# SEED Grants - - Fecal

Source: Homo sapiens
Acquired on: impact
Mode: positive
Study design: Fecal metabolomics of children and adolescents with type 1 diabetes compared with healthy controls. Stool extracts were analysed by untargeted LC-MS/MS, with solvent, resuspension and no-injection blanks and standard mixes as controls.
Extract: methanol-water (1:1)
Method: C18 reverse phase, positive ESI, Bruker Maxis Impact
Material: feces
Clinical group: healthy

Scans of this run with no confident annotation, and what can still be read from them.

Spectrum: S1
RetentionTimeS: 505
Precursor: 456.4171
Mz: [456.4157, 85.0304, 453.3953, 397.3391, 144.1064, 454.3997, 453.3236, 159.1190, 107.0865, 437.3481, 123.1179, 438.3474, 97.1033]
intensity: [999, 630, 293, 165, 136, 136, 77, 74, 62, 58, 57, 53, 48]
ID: By mass alone: 123.1179 C9H15+, 107.0865 C8H11+.

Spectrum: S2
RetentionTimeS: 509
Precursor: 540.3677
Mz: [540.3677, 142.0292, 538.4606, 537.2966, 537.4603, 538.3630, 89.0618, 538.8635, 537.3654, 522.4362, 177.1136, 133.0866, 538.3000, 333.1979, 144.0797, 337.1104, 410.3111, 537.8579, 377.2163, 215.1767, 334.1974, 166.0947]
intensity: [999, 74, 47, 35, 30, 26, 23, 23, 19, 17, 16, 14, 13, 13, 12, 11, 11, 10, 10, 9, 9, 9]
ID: Best ion formula, uncertain: C33H50NO5+. The call may need more than this one scan.

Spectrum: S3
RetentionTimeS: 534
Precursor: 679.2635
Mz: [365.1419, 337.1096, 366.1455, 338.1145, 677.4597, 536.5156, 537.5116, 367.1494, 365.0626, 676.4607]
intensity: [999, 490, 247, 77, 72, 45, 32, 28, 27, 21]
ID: Formula candidates: C33H43O15+, score 0.16.

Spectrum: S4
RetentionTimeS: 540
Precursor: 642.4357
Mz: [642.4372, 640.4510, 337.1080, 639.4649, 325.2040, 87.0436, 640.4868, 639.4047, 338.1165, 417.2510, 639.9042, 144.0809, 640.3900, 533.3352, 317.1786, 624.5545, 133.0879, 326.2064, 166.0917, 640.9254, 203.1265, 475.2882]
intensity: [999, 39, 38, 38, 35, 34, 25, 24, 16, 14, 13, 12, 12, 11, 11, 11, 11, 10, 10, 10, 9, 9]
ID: By mass alone: 144.0809 C10H10N+, 87.0436 C4H7O2+.

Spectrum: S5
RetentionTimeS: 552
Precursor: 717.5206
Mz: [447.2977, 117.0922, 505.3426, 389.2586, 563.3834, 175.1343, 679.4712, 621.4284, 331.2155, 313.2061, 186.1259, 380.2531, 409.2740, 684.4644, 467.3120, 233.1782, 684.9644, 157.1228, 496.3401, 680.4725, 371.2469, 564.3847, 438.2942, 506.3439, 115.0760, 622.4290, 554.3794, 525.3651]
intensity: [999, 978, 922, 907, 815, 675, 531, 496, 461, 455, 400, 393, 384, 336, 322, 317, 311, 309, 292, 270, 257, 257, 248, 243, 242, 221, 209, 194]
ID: By mass alone: 157.1228 C9H17O2+, 115.0760 C6H11O2+.

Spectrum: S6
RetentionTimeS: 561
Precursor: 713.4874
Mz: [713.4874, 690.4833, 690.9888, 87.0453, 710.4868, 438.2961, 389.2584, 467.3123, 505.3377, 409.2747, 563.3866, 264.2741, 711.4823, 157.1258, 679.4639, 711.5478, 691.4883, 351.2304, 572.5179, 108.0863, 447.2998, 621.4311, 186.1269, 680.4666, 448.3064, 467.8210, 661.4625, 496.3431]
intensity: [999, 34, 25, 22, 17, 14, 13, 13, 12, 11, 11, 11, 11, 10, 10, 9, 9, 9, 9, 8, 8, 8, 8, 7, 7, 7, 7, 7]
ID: Not annotated.

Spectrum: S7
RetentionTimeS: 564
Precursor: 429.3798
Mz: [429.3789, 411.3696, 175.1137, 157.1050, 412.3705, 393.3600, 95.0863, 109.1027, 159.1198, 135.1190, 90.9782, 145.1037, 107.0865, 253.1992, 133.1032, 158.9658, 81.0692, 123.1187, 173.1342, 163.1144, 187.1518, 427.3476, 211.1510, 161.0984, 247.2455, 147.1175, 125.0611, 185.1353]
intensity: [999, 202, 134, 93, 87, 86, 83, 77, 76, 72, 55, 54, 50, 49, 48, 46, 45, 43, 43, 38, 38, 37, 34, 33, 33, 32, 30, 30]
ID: Neutral losses: H2O to 411.3696, 2 H2O to 393.3600. By mass alone: 147.1175 C11H15+, 107.0865 C8H11+, 95.0863 C7H11+.

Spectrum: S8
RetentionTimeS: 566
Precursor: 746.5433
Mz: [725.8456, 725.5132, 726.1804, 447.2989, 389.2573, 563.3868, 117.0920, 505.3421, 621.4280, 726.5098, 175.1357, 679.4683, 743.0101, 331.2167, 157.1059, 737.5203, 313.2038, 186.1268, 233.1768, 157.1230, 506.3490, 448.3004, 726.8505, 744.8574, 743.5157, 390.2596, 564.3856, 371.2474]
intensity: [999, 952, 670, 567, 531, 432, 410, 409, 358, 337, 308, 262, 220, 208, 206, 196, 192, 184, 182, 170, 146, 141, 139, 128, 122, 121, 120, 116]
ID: By mass alone: 157.1230 C9H17O2+, 117.0920 C6H13O2+.
